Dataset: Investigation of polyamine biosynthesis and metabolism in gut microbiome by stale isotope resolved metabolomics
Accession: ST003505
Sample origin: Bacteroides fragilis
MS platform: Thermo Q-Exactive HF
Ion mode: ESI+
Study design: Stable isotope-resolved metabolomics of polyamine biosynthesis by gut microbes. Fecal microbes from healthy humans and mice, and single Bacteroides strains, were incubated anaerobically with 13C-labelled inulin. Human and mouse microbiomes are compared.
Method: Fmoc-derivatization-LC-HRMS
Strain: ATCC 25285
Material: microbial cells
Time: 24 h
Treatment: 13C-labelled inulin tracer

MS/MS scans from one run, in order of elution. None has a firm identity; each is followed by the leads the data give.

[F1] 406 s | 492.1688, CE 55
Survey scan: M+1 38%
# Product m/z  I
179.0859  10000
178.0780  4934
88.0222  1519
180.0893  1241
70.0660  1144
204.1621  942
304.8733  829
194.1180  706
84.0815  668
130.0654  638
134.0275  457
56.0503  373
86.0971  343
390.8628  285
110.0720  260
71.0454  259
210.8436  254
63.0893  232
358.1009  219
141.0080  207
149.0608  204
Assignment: Low-mass fragments fit 130.0654 C9H8N+, 84.0815 C5H10N+, 70.0660 C4H8N+. Formula: undetermined. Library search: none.

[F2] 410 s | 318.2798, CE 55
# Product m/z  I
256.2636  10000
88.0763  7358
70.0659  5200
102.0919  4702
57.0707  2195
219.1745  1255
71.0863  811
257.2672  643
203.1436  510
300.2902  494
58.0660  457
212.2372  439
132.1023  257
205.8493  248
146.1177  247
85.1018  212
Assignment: The ion is C21H36NO+. Estimated probability 0.94. The spectrum may be mixed.

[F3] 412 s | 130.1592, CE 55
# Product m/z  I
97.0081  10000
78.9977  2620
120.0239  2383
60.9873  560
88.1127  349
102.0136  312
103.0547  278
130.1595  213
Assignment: Best ion formula, uncertain: C8H20N+. May be an in-source fragment. Some main peaks are unassigned, so the spectrum may be mixed. The spectrum may be mixed.

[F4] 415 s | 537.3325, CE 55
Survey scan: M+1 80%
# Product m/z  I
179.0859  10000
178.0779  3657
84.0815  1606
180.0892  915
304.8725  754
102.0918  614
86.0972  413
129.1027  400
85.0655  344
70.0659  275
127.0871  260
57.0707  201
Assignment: Low-mass fragments fit 102.0918 C5H12NO+, 84.0815 C5H10N+. Possible markers: 84.0815 (lysine or pipecolate immonium). Formula: undetermined. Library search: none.

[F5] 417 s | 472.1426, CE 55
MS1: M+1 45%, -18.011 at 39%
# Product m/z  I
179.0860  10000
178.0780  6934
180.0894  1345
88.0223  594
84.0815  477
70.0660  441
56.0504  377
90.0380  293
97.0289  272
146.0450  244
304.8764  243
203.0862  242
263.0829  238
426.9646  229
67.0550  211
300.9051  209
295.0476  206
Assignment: Candidate ion formulas, none certain: C24H26NO7S+ 0.43. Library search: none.

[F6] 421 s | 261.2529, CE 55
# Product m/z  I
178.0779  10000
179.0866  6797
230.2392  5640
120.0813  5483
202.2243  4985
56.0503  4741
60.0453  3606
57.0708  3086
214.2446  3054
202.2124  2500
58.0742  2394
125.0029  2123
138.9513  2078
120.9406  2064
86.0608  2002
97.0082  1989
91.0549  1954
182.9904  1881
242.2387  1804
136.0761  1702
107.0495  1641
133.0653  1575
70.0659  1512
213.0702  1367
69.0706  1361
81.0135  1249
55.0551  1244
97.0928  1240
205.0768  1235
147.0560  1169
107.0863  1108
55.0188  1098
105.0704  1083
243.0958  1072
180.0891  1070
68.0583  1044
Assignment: Formula: undetermined. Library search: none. The spectrum may be mixed.

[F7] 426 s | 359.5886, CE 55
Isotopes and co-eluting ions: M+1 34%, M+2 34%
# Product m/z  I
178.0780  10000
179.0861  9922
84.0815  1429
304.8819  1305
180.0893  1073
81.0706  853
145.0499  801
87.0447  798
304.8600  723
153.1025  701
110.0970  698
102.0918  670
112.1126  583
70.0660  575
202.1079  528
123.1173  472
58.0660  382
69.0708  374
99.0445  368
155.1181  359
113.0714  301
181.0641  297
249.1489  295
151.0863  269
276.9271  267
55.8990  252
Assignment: Low-mass fragments fit 110.0970 C7H12N+, 102.0918 C5H12NO+, 87.0447 C4H7O2+, 84.0815 C5H10N+, 81.0706 C6H9+. Formula: undetermined. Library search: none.

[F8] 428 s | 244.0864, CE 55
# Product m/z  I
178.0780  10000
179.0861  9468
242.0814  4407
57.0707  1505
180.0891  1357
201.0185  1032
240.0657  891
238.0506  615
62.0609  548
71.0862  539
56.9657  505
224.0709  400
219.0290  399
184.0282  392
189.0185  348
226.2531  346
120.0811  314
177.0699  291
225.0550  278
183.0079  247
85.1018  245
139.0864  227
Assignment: Low-mass fragments fit 71.0862 C5H11+, 62.0609 C2H8NO+. Formula: undetermined. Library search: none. The spectrum may be mixed.

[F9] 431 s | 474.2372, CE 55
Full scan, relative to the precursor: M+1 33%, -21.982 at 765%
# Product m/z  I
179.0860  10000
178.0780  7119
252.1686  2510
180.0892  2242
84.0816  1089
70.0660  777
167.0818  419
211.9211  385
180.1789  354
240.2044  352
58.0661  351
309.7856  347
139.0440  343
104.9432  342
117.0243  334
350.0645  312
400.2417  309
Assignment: Low-mass fragments fit 84.0816 C5H10N+, 70.0660 C4H8N+. Formula: undetermined. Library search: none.

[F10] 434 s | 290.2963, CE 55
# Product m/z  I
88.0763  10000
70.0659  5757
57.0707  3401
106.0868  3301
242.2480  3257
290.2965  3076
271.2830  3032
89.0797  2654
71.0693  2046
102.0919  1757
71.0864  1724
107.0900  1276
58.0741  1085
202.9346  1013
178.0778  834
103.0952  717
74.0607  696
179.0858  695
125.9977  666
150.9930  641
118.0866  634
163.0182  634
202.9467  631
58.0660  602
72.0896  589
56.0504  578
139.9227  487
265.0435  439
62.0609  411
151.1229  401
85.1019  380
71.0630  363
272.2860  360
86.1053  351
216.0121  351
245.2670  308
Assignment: Low-mass fragments fit 88.0763 C4H10NO+, 74.0607 C3H8NO+, 71.0864 C5H11+, 70.0659 C4H8N+. Possible markers: 70.0659 (proline immonium). Formula: undetermined. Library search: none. The spectrum may be mixed.

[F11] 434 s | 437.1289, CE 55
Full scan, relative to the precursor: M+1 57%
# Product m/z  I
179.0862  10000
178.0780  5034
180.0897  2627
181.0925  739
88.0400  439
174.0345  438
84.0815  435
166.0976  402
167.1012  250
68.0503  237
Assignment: Formula: undetermined. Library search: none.

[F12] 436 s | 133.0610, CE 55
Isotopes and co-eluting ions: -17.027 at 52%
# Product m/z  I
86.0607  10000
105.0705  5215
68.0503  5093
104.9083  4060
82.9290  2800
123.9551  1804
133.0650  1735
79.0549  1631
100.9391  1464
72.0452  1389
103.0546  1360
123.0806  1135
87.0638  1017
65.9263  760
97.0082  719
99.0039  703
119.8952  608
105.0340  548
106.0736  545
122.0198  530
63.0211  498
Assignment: Best ion formula, uncertain: C4H9N2O3+.

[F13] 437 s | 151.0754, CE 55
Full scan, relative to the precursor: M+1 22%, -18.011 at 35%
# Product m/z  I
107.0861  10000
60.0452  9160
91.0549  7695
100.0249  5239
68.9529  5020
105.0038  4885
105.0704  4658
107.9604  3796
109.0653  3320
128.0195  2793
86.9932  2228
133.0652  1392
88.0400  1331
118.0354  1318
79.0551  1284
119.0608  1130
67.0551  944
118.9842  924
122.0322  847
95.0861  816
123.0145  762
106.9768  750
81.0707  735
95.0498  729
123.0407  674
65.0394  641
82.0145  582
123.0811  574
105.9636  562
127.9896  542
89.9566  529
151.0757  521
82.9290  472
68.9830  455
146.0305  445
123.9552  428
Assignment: Mass differences fit C2H2O to 109.0653, CO2 to 107.0861, CH2O2 to 105.0704, C2H4O2 to 91.0549. The ion is C9H11O2+. Some main peaks are unassigned, so the spectrum may be mixed.

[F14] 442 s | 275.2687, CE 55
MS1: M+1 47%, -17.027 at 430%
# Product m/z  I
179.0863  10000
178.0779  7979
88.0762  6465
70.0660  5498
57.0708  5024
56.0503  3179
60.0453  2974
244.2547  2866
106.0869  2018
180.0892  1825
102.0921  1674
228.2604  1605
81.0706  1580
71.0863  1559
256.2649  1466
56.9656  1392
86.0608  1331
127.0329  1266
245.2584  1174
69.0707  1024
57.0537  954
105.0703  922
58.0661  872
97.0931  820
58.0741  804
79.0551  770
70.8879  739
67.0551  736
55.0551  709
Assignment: Low-mass fragments fit 106.0869 C4H12NO2+, 102.0921 C5H12NO+, 88.0762 C4H10NO+, 71.0863 C5H11+, 70.0660 C4H8N+. Possible markers: 70.0660 (proline immonium). Formula: undetermined. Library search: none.

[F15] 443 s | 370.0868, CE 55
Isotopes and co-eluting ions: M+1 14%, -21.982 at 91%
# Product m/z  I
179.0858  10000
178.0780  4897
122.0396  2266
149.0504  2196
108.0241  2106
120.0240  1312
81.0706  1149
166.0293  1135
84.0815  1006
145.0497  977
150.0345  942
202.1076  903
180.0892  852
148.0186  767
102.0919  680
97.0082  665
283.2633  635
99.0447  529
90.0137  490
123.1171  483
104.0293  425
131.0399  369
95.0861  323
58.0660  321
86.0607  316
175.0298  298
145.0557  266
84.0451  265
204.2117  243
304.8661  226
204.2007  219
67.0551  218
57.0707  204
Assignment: Low-mass fragments fit 102.0919 C5H12NO+, 99.0447 C5H7O2+, 84.0815 C5H10N+, 81.0706 C6H9+. Formula: undetermined. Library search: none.

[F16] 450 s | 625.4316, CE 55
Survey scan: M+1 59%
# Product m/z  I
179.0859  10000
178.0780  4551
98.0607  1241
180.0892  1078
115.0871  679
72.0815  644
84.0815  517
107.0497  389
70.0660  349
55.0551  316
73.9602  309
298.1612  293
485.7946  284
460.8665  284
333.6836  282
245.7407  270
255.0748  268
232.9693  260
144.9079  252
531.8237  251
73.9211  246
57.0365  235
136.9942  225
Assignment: Low-mass fragments fit 115.0871 C5H11N2O+, 98.0607 C5H8NO+, 84.0815 C5H10N+, 72.0815 C4H10N+. Formula: undetermined. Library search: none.
